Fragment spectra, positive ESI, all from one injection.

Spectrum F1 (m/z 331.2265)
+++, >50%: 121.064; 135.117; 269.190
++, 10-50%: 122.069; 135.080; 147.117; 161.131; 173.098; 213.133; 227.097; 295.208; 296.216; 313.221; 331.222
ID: C21H31O3+; most likely C21H30O3 as [M+H]+. No structure assigned. Retention time: 4.2 min.

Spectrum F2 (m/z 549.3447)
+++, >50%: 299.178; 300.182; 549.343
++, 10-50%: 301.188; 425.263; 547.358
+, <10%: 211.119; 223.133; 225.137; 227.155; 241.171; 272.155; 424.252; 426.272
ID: The ion is C32H45N4O4+. This scan alone may not settle the call. Retention time: 4.1 min.

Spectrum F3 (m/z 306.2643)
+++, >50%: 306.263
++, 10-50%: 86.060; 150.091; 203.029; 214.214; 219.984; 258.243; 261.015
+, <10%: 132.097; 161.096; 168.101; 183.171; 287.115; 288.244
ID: Best ion formula, uncertain: C16H36NO4+. This scan alone may not settle the call. Retention time: 4.2 min.

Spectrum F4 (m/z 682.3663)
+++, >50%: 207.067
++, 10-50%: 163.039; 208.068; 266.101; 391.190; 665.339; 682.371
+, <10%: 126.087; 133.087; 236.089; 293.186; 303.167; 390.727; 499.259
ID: Losses from the precursor: NH3 to 665.339. Low-mass fragments fit 133.087 C6H13O3+. No formula scored well. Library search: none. Retention time: 4.1 min.

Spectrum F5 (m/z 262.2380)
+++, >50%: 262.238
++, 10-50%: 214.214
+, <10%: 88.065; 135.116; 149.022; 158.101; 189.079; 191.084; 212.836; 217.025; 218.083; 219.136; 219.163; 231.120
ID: Best ion formula, uncertain: C14H32NO3+. This scan alone may not settle the call. Retention time: 4.2 min.

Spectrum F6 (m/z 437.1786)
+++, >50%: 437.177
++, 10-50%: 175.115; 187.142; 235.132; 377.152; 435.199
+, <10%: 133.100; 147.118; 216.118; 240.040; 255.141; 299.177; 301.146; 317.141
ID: Best ion formula, uncertain: C20H30NaO9+. This scan alone may not settle the call. Retention time: 4.2 min.

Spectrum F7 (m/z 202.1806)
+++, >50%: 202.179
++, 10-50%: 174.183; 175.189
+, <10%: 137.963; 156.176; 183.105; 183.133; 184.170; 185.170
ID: The ion is C11H24NO2+. This scan alone may not settle the call. Retention time: 4.3 min.

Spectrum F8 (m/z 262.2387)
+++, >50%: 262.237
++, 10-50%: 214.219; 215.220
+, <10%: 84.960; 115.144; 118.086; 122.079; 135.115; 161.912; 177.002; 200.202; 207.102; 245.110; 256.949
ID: Best ion formula, uncertain: C14H32NO3+. This scan alone may not settle the call. Retention time: 4.2 min.

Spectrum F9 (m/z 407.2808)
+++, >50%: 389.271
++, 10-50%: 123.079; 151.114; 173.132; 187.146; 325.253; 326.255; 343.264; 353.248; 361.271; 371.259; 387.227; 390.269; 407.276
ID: The ion is C24H39O5+. This scan alone may not settle the call. (p = 0.93). Retention time: 4.3 min.
Annotated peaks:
407.276 = C24H39O5+ (precursor)
389.271 = C24H37O4+ loss of H2O
371.259 = C24H35O3+ loss of 2 H2O
353.248 = C24H33O2+ loss of 3 H2O
343.264 = C23H35O2+ loss of CH2O2 + H2O
325.253 = C23H33O+ loss of CH6O4
173.132 = C13H17+
Ranked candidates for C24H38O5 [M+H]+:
12% CC1CC(=O)C(C)(CCC(=O)O)C2CCC3(C)C(C(C)CCC(=O)O)CCC3C12
7% 3alpha,12beta-Dihydroxy-11-oxo-5beta-cholan-24-oic Acid, CC(CCC(=O)O)C1CCC2C3CCC4CC(O)CCC4(C)C3C(=O)C(O)C12C
3% CC(CCC(=O)O)C1CCC2C3C(O)C(=O)C4CC(O)CCC4(C)C3CCC12C
3% 2beta,3beta-Dihydroxy-6-oxo-5alpha-cholan-24-oic Acid, CC(CCC(=O)O)C1CCC2C3CC(=O)C4CC(O)C(O)CC4(C)C3CCC12C
75% something else

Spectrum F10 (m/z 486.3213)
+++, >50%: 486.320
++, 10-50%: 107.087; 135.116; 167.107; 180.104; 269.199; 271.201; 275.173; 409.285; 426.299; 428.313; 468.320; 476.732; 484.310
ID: Best ion formula, uncertain: C29H44NO5+. Retention time: 4.1 min.

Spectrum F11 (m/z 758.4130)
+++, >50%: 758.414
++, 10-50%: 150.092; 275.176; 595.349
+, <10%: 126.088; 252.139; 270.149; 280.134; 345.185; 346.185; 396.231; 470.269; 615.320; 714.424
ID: Losses from the precursor: CO2 to 714.424. Low-mass fragments fit 150.092 C9H12NO+. No formula scored well. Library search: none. Retention time: 4.2 min.

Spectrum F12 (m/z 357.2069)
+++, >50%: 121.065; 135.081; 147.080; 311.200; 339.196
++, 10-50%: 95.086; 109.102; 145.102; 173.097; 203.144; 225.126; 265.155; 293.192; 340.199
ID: Best ion formula, uncertain: C22H29O4+. (p = 0.81). Retention time: 4.1 min.
Annotated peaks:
339.196 = C22H27O3+ loss of H2O
311.200 = C21H27O2+ loss of CH2O2
203.144 = C14H19O+ loss of C8H10O3
173.097 = C12H13O+ loss of C10H16O3
147.080 = C10H11O+
145.102 = C11H13+
135.081 = C9H11O+
121.065 = C8H9O+
95.086 = C7H11+

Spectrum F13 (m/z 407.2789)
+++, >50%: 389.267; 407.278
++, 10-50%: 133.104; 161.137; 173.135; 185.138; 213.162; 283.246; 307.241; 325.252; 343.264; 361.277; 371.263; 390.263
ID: The ion is C24H39O5+. Retention time: 4.3 min.

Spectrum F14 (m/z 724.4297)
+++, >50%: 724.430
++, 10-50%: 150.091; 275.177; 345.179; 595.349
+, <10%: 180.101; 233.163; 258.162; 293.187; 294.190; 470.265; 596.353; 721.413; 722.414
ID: Low-mass fragments fit 150.091 C9H12NO+. No formula scored well. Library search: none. Retention time: 4.1 min.

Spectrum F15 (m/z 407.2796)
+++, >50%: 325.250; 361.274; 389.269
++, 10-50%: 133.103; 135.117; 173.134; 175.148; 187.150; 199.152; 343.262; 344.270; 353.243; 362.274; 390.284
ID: The ion is C24H39O5+. Retention time: 4.3 min.

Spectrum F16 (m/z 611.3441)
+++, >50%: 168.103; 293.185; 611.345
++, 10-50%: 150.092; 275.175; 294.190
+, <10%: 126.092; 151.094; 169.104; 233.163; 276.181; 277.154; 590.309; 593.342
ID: C33H47N4O7+; most likely C33H46N4O7 as [M+H]+. No structure assigned. (p = 0.82). Retention time: 4.2 min.
Annotated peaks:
611.345 = C33H47N4O7+ (precursor)
293.185 = C16H25N2O3+
275.175 = C16H23N2O2+
168.103 = C9H14NO2+
150.092 = C9H12NO+

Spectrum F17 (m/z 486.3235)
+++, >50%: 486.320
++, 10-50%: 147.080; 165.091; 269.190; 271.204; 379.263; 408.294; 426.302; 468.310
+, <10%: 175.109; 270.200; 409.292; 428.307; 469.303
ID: The ion is C29H44NO5+. This scan alone may not settle the call. Retention time: 4.3 min.

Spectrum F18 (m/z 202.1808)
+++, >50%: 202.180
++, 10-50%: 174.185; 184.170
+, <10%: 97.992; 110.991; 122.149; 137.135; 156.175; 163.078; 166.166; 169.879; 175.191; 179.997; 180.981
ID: C11H24NO2+; most likely C11H23NO2 as [M+H]+. No structure assigned. This scan alone may not settle the call. (p = 0.86). Retention time: 4.3 min.
Annotated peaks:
202.180 = C11H24NO2+ (precursor)
184.170 = C11H22NO+ loss of H2O
174.185 = C10H24NO+ loss of CO
156.175 = C10H22N+ loss of CH2O2

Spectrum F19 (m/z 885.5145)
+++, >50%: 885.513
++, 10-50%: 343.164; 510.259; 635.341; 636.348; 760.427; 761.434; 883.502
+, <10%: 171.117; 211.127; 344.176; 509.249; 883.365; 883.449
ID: Low-mass fragments fit 171.117 C13H15+. No formula scored well. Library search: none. Retention time: 4.2 min.

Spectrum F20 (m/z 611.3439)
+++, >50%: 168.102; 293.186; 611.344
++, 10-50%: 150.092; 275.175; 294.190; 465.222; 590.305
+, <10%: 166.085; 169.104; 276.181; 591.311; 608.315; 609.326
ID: C33H47N4O7+; most likely C33H46N4O7 as [M+H]+. No structure assigned. Likely class: Tetrapyrroles and derivatives. (p = 0.77). Retention time: 4.2 min.
Annotated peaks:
611.344 = C33H47N4O7+ (precursor)
293.186 = C16H25N2O3+
275.175 = C16H23N2O2+
168.102 = C9H14NO2+
166.085 = C9H12NO2+
150.092 = C9H12NO+

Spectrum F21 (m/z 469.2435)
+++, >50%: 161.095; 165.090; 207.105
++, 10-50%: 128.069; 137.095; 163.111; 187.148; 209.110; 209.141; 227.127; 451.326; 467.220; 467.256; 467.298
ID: No formula scored well. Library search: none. Retention time: 4.3 min.

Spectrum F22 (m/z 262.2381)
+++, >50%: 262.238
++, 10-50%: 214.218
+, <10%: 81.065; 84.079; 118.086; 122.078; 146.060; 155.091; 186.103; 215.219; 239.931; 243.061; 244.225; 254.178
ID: Best ion formula, uncertain: C14H32NO3+. Retention time: 4.2 min.

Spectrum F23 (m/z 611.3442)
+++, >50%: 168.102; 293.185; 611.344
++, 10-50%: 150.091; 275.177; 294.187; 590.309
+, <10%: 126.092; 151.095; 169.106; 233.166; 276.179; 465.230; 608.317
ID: C33H47N4O7+; most likely C33H46N4O7 as [M+H]+. No structure assigned. Likely class: Tetrapyrroles and derivatives. (p = 0.82). Retention time: 4.2 min.
Annotated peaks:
611.344 = C33H47N4O7+ (precursor)
293.185 = C16H25N2O3+
275.177 = C16H23N2O2+
168.102 = C9H14NO2+
150.091 = C9H12NO+

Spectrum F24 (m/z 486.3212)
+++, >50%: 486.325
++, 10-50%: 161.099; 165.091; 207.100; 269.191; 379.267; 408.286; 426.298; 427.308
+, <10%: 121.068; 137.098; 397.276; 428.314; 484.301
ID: Low-mass fragments fit 165.091 C10H13O2+. No formula scored well. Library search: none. Retention time: 4.3 min.

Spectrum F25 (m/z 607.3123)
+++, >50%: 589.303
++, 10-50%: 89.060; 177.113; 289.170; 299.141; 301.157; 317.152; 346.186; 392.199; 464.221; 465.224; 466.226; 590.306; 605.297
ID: Best ion formula, uncertain: C33H43N4O7+. Likely class: Tetrapyrroles and derivatives. This scan alone may not settle the call. (p = 0.86). Retention time: 4.1 min.
Annotated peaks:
589.303 = C33H41N4O6+ loss of H2O
465.224 = C26H31N3O5+•
464.221 = C31H30NO3+ loss of C2H13N3O4
346.186 = C16H28NO7+
317.152 = C20H19N3O+•
301.157 = C20H19N3+•
299.141 = C20H17N3+•
289.170 = C20H21N2+

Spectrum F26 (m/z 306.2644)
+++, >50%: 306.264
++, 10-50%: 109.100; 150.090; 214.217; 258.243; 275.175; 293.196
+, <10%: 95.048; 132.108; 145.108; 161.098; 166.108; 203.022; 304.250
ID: Best ion formula, uncertain: C16H36NO4+. This scan alone may not settle the call. Retention time: 4.2 min.

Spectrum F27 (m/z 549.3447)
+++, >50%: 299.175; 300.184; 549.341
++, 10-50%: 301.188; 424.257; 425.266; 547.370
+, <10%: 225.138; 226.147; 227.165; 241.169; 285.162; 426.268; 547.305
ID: C32H45N4O4+; most likely C32H44N4O4 as [M+H]+. No structure assigned. Likely class: Tetrapyrroles and derivatives. This scan alone may not settle the call. (p = 0.81). Retention time: 4.1 min.
Annotated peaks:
549.341 = C32H45N4O4+ (precursor)
425.266 = C25H35N3O3+•
300.184 = C18H24N2O2+•
299.175 = C18H23N2O2+
241.169 = C16H21N2+
227.165 = C13H23O3+
225.138 = C15H17N2+

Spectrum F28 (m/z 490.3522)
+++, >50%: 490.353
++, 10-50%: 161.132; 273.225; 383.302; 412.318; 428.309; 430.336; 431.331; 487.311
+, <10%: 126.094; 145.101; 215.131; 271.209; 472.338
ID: Best ion formula, uncertain: C29H48NO5+. Retention time: 4.2 min.

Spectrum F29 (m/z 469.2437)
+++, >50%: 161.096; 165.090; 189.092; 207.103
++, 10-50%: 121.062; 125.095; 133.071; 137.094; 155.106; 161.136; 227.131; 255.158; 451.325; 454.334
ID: No formula scored well. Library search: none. Retention time: 4.3 min.

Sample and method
Source: Homo sapiens
Acquired on: maXis
Study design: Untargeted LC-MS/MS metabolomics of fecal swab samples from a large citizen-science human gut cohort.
Material: feces
Extract: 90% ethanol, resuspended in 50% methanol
Data set: AmericanGut3K dataset
